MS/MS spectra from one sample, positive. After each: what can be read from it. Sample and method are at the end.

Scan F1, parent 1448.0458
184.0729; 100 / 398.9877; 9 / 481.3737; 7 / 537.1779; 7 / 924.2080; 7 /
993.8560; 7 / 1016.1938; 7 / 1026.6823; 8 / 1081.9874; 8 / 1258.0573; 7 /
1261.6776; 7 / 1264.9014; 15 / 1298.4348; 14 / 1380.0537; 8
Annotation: Probably PE O-36:5, C41H74NO7P, as [2M+H]+. This ion alone may not settle the call. RT = 54.1 min

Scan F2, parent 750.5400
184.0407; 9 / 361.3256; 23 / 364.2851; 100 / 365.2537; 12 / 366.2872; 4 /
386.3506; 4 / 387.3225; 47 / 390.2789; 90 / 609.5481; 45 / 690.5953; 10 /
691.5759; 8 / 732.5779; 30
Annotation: The ion is C43H77NO7P+. Class: Glycerophospholipids. A better scan would help confirm this. RT = 54.3 min

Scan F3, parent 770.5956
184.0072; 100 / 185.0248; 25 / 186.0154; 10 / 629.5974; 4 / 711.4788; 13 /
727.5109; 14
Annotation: Ion formula probably C44H83NO7P+. The selected precursor is its M+2 isotope peak. RT = 54.4 min

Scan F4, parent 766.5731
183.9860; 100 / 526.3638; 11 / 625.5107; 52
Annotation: Ion formula probably C44H81NO7P+. RT = 54.5 min

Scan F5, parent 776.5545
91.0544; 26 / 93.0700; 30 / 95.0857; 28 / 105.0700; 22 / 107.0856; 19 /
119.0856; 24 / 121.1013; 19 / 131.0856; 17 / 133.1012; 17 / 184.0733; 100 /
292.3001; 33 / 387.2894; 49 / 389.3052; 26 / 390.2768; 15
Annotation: Ion formula probably C45H79NO7P+. A better scan would help confirm this. RT = 54.7 min

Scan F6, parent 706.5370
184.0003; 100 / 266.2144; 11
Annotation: A weak lead: PC 30:0, C38H76NO8P, [M+H]+. RT = 54.9 min

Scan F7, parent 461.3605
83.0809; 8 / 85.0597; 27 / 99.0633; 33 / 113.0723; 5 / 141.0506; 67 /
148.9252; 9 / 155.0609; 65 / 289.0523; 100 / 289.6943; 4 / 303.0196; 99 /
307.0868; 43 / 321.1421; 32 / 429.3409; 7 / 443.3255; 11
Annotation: Ion formula probably C29H49O4+. A better scan would help confirm this. Much of the strong signal is not assigned to this ion. RT = 54.9 min

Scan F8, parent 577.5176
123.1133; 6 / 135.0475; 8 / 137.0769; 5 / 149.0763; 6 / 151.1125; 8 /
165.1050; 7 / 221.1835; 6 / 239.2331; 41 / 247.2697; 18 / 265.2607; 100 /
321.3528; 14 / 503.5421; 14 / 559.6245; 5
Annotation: The ion is C37H69O4+. A better scan would help confirm this. RT = 55.3 min

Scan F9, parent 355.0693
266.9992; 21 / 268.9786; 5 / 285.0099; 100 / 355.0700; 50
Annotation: Likely siloxane background ion. RT = 55.5 min

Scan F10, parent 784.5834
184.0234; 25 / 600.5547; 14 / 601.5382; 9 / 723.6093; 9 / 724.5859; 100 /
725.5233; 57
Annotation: A weak lead: PC 34:0, C42H84NO8P, [M+Na]+. This ion alone may not settle the call. RT = 55.5 min

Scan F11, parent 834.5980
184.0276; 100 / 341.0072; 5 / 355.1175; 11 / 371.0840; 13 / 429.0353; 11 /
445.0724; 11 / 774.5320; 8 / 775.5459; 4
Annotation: Ion formula probably C48H85NO8P+. A better scan would help confirm this. RT = 55.7 min

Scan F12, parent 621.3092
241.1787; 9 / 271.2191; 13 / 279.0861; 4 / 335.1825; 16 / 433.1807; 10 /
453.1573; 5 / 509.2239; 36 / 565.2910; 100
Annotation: The ion is C33H51O7P2+. A better scan would help confirm this. RT = 56.0 min

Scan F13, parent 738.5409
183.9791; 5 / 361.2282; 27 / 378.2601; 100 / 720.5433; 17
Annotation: Ion formula probably C42H77NO7P+. A better scan would help confirm this. RT = 56.0 min

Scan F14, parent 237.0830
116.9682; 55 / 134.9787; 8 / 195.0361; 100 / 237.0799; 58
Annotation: Likely calcium adduct ion: CaC8H21O3S+. RT = 56.4 min

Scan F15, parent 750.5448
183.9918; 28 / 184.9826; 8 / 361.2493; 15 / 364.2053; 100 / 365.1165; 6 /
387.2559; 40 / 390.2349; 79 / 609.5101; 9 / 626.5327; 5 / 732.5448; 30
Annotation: Ion formula probably C43H77NO7P+. Class: Glycerophospholipids. A better scan would help confirm this. RT = 56.5 min

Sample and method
Sample origin: Mus musculus
Instrument: LTQ Orbitrap Velos Pro
Material: lung
Time: 2 days
Method: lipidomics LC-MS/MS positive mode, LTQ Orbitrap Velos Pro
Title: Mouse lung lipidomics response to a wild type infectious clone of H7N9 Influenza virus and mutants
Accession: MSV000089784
